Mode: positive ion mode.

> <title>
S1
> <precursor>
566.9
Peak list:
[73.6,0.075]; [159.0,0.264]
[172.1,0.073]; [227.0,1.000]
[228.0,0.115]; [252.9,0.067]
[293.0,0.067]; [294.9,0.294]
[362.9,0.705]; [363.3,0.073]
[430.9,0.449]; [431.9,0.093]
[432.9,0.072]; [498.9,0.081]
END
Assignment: Reads as inorganic or metal-containing ion. This scan alone may not settle the call. RT 570 s.

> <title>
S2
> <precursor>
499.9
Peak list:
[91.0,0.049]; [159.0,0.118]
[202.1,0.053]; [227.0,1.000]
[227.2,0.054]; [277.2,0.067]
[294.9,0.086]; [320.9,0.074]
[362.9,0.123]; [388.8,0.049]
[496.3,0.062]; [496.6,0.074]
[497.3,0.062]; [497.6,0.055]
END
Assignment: Reads as inorganic or metal-containing ion. This scan alone may not settle the call. RT 548 s.

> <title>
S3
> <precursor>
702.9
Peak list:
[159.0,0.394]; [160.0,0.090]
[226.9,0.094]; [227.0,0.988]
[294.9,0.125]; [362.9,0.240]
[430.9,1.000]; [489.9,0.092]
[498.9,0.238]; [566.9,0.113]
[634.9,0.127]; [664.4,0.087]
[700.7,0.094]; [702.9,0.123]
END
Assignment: Reads as salt cluster ion (C10H6O16F6Na9+). This scan alone may not settle the call. RT 468 s.

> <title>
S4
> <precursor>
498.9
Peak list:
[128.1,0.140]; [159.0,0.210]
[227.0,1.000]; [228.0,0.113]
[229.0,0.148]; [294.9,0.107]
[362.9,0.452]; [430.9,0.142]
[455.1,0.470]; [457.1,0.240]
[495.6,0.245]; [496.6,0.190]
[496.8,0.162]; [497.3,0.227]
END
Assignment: Reads as inorganic or metal-containing ion. This scan alone may not settle the call. RT 452 s.

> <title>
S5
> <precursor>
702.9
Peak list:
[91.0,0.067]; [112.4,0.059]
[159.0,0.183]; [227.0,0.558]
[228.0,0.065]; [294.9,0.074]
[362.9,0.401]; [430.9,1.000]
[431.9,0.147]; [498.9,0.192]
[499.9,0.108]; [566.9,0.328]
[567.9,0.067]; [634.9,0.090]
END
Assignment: Reads as salt cluster ion (C10H6O16F6Na9+). This scan alone may not settle the call. RT 501 s.

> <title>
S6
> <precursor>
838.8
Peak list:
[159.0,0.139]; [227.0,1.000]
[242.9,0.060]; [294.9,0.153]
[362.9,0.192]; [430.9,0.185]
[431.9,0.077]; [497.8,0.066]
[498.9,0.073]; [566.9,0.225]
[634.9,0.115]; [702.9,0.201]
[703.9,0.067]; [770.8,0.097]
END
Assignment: Reads as salt cluster ion (C12H8O20F6Na11+). This scan alone may not settle the call. RT 565 s.

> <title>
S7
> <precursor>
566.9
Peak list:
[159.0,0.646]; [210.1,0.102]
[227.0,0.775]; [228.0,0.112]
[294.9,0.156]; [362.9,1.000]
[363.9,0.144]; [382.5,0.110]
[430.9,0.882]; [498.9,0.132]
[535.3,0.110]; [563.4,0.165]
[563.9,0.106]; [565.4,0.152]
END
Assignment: Reads as inorganic or metal-containing ion. This scan alone may not settle the call. RT 442 s.

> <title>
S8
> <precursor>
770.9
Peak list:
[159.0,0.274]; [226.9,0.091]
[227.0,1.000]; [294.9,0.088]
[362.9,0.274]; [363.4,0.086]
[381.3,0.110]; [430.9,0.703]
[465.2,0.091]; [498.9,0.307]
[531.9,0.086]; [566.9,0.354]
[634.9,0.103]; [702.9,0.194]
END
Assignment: Reads as salt cluster ion (C11H7O18F6Na10+). This scan alone may not settle the call. RT 485 s.

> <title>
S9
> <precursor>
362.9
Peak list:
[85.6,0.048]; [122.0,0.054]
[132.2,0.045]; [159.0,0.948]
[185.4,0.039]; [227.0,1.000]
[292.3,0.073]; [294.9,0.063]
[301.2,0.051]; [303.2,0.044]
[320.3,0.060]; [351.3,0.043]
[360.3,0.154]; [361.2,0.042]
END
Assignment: Reads as inorganic or metal-containing ion. This scan alone may not settle the call. RT 496 s.

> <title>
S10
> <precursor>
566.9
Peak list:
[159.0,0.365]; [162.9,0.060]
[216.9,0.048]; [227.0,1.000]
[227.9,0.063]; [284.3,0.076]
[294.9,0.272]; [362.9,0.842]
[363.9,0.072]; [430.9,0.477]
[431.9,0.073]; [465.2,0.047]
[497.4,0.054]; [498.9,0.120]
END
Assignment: Reads as inorganic or metal-containing ion. This scan alone may not settle the call. RT 505 s.

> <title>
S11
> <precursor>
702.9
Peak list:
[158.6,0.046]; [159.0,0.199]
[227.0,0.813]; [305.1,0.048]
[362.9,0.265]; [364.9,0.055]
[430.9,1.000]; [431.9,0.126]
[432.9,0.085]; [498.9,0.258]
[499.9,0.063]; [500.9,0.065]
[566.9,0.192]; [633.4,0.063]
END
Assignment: Reads as salt cluster ion (C10H6O16F6Na9+). This scan alone may not settle the call. RT 563 s.

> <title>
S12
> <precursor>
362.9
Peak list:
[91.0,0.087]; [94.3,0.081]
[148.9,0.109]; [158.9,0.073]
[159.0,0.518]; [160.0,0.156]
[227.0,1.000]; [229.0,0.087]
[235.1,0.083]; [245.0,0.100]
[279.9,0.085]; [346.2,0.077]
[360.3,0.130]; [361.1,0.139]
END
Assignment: Reads as inorganic or metal-containing ion. This scan alone may not settle the call. RT 529 s.

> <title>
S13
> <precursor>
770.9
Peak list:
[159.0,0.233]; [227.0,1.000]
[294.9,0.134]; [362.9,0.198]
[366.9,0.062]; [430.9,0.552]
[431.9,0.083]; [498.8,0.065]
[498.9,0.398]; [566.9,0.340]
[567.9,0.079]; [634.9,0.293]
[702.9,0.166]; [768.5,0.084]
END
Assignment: Reads as salt cluster ion (C11H7O18F6Na10+). This scan alone may not settle the call. RT 549 s.

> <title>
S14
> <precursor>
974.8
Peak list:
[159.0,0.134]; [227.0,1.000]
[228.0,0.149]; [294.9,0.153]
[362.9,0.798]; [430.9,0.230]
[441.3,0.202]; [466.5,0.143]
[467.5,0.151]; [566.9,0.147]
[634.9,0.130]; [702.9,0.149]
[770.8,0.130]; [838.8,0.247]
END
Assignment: Ion formula probably C63H108NO6+. This scan alone may not settle the call. RT 521 s.

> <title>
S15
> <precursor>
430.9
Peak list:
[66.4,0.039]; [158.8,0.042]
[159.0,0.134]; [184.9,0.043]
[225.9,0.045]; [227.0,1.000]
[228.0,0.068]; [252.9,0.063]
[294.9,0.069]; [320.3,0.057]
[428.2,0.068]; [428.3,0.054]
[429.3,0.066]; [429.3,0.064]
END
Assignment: Reads as inorganic or metal-containing ion. This scan alone may not settle the call. RT 481 s.

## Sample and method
Organism or sample type: Cyanobacteria
Instrument: maXis
Preparation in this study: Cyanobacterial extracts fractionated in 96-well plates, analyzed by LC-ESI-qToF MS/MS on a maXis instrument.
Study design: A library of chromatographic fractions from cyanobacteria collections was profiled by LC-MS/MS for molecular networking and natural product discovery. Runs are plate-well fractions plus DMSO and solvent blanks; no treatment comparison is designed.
Sample metadata: method: LC-ESI-qToF MS/MS, maXis
Study: Cyanobacteria
